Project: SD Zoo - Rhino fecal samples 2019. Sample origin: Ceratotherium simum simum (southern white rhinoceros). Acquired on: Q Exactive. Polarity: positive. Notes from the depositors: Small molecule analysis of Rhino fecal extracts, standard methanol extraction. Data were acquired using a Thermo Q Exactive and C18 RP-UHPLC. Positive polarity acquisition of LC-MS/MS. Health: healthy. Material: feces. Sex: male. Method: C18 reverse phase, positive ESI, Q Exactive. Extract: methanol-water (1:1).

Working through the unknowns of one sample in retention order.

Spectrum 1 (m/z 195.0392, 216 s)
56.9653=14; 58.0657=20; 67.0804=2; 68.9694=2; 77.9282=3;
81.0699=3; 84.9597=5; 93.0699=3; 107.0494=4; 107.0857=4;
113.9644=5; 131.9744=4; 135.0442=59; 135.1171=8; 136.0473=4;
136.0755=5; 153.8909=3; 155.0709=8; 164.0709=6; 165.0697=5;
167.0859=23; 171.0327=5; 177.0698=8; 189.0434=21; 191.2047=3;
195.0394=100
No formula scored well. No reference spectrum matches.

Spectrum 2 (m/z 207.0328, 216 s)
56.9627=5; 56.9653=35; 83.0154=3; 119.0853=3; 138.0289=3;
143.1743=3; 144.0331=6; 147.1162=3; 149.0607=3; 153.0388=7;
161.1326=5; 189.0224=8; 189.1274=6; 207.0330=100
Likely inorganic or metal-containing ion. This scan alone may not settle the call.

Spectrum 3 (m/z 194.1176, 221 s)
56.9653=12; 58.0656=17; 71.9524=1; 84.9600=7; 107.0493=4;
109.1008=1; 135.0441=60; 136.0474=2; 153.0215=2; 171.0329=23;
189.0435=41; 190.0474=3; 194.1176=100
Composition C11H16NO2+; not identified further.

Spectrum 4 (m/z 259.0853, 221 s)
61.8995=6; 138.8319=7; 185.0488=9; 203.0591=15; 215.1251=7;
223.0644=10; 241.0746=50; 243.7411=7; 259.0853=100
Likely metal adduct ion.

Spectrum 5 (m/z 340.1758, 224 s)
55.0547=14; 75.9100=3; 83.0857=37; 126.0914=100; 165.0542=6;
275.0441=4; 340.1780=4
Tentative composition C17H26NO6+.
Peak assignments: 55.0547 C4H7+; 83.0857 C6H11+; 126.0914 C7H12NO+; 165.0542 C9H9O3+ (loss of C8H17NO3); 340.1780 precursor

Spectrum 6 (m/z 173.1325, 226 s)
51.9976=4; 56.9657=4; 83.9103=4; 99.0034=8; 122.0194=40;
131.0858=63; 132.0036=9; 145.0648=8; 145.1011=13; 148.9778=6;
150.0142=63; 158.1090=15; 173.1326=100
Composition C13H17+; not identified further.

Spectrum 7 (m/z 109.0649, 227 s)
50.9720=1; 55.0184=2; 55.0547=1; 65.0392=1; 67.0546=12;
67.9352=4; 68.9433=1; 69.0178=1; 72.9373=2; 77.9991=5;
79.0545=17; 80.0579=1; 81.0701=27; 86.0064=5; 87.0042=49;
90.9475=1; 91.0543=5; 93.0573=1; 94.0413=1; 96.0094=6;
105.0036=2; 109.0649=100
Composition C7H9O+; not identified further.
Peak assignments: 55.0184 C3H3O+ (loss of C4H6); 67.0546 C5H7+ (loss of C2H2O); 79.0545 C6H7+ (loss of CH2O); 81.0701 C6H9+ (loss of CO); 91.0543 C7H7+ (loss of H2O); 109.0649 precursor

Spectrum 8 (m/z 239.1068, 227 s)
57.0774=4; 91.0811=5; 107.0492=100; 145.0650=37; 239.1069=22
Likely formula C16H14O2 ([M+H]+, ion C16H15O2+).
Peak assignments: 107.0492 C7H7O+ (loss of C9H8O); 145.0650 C10H9O+ (loss of C6H6O); 239.1069 precursor

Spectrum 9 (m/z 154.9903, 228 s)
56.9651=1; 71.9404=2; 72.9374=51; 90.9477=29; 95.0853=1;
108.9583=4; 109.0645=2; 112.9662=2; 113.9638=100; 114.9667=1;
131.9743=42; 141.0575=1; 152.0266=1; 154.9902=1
Likely inorganic or metal-containing ion.

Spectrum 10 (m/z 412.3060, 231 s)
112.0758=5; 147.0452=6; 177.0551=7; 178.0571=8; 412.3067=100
Tentative composition C23H42NO5+.

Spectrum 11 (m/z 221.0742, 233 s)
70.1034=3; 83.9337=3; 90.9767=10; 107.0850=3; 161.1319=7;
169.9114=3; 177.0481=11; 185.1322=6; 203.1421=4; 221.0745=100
Tentatively 2-(4-Morpholinyl)benzothiazole, c1ccc2sc(N3CCOCC3)nc2c1 (C11H12N2OS, [M+H]+).

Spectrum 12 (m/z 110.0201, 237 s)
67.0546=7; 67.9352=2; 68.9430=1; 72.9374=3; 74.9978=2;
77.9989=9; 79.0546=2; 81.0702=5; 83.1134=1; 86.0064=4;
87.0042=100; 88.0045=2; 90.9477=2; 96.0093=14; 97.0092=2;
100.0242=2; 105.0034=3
No formula scored well. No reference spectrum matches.

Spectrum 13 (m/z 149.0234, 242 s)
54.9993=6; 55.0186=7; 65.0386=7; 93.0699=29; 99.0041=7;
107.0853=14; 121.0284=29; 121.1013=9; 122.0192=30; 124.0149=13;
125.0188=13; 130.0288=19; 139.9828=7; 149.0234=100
Composition C8H5O3+; not identified further. This scan alone may not settle the call.

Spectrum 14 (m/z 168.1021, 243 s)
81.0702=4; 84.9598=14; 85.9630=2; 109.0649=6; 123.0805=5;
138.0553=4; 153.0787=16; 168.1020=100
Likely formula C9H13NO2 ([M+H]+, ion C9H14NO2+).
Peak assignments: 81.0702 C6H9+ (loss of C3H5NO2); 109.0649 C7H9O+ (loss of C2H5NO); 123.0805 C8H11O+ (loss of CH3NO); 138.0553 C7H8NO2+ (loss of C2H6); 153.0787 C8H11NO2+•; 168.1020 precursor

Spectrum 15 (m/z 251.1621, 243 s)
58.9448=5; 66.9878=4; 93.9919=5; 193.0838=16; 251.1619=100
Tentative composition C13H24NaO3+.
Peak assignments: 193.0838 C9H14NaO3+ (loss of C4H10); 251.1619 precursor
Candidates for C13H24O3 [M+Na]+, with the chance of each: menthyl lactate, CC1CCC(C(C)C)C(OC(=O)C(C)O)C1, p=0.28; something else, p=0.72

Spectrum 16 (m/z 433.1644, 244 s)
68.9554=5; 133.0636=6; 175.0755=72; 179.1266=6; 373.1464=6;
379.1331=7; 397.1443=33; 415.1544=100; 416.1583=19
Losses from the precursor: H2O to 415.1544, 2 H2O to 397.1443. No formula scored well. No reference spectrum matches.
